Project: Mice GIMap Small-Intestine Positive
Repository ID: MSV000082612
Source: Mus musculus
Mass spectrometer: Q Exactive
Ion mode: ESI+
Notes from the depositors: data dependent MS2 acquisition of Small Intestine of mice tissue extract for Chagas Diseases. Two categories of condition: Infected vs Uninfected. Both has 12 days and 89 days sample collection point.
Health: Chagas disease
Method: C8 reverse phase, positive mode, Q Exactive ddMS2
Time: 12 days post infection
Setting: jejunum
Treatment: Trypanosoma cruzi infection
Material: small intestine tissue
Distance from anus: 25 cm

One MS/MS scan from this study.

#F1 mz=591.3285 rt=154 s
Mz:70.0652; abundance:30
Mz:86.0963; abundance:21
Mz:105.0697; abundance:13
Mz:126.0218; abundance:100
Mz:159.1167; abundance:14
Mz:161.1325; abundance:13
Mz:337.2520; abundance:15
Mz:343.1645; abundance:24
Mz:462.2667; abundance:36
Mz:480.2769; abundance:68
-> By mass alone: 161.1325 C12H17+, 159.1167 C12H15+, 105.0697 C8H9+, 86.0963 C5H12N+, 70.0652 C4H8N+. Commonly read as 86.0963 (leucine or isoleucine immonium), 70.0652 (proline immonium), though other structures fit.
